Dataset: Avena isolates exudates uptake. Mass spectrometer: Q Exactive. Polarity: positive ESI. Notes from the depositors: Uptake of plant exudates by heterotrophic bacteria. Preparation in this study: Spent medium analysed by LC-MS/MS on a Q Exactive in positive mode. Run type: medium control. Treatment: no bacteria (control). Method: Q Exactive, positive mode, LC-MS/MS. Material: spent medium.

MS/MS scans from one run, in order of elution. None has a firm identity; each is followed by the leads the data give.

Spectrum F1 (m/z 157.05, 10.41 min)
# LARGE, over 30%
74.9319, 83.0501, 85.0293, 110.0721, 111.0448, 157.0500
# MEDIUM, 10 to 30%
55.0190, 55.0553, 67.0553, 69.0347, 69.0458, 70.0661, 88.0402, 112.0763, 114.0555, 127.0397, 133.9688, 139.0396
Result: Fragments with one fitting formula: 127.0397 C6H7O3+, 111.0448 C6H7O2+, 88.0402 C3H6NO2+, 85.0293 C4H5O2+, 83.0501 C5H7O+, 69.0347 C4H5O+, 67.0553 C5H7+, 55.0553 C4H7+, 55.0190 C3H3O+.

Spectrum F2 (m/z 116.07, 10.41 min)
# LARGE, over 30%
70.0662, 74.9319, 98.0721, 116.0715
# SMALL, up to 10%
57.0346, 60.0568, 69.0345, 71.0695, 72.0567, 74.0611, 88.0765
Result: Fragments with one fitting formula: 88.0765 C4H10NO+, 70.0662 C4H8N+.

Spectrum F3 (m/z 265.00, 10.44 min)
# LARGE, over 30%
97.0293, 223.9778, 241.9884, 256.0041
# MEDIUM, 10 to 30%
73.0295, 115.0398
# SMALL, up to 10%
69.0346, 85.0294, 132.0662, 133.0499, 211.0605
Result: No annotation.

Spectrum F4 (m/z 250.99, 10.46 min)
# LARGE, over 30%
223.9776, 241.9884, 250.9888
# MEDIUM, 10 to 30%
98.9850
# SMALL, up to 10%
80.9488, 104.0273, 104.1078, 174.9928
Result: Reads as inorganic or metal-containing ion. Estimated probability 0.80.

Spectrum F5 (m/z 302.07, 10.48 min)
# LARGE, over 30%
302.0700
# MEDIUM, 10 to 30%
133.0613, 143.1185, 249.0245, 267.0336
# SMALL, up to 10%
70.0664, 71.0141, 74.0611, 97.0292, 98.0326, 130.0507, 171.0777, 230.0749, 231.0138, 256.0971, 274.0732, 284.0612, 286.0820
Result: Fragments with one fitting formula: 130.0507 C5H8NO3+, 97.0292 C5H5O2+, 74.0611 C3H8NO+.

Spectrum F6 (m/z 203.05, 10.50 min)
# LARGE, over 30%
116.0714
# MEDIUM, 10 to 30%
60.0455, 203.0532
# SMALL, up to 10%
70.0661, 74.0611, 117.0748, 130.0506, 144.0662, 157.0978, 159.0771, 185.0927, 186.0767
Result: Fragments with one fitting formula: 116.0714 C5H10NO2+, 70.0661 C4H8N+, 60.0455 C2H6NO+.

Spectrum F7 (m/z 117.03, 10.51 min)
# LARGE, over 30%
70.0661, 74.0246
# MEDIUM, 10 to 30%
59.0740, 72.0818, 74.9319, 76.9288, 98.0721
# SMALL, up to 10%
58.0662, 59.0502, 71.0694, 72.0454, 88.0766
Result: Fragments with one fitting formula: 74.0246 C2H4NO2+.

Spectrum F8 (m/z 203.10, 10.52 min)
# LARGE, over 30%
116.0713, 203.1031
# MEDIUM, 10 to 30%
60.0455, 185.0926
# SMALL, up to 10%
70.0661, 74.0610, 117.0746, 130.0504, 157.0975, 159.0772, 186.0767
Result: Fragments with one fitting formula: 60.0455 C2H6NO+.

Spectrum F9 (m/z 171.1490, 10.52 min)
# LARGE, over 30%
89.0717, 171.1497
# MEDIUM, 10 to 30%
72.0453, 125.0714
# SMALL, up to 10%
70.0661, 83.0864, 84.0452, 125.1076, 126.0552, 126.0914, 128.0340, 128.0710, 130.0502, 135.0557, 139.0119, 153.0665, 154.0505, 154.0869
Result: Fragments with one fitting formula: 125.1076 C7H13N2+, 89.0717 C3H9N2O+, 84.0452 C4H6NO+, 83.0864 C6H11+, 72.0453 C3H6NO+, 70.0661 C4H8N+.

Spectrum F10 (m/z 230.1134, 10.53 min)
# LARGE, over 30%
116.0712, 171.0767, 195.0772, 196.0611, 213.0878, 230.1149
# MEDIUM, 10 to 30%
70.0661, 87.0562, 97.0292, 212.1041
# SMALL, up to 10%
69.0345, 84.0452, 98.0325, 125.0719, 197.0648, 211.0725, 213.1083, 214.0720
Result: Fragments with one fitting formula: 171.0767 C7H11N2O3+, 116.0712 C5H10NO2+, 97.0292 C5H5O2+, 87.0562 C3H7N2O+, 70.0661 C4H8N+, 69.0345 C4H5O+.

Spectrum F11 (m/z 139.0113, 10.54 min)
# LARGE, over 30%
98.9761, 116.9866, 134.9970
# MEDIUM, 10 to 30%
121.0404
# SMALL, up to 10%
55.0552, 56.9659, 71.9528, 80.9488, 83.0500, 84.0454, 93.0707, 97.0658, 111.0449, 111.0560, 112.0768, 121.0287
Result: Reads as inorganic or metal-containing ion. Estimated probability 0.80.

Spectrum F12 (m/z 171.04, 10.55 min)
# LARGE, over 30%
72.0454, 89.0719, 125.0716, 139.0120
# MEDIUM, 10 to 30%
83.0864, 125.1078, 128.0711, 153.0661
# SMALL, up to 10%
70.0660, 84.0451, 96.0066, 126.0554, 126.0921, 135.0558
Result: Fragments with one fitting formula: 72.0454 C3H6NO+.

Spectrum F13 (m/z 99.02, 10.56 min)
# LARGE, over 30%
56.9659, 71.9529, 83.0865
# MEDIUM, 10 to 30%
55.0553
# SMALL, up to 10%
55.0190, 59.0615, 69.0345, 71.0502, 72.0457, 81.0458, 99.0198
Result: No annotation.

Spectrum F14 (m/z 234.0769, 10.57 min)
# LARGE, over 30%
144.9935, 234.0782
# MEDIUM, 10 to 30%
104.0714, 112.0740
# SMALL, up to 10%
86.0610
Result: Fragments with one fitting formula: 86.0610 C4H8NO+.

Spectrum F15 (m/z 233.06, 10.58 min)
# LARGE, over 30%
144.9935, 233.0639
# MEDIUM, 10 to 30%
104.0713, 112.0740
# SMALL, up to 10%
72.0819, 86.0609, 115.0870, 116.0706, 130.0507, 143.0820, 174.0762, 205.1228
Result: Fragments with one fitting formula: 143.0820 C6H11N2O2+, 130.0507 C5H8NO3+, 104.0713 C4H10NO2+, 86.0609 C4H8NO+.
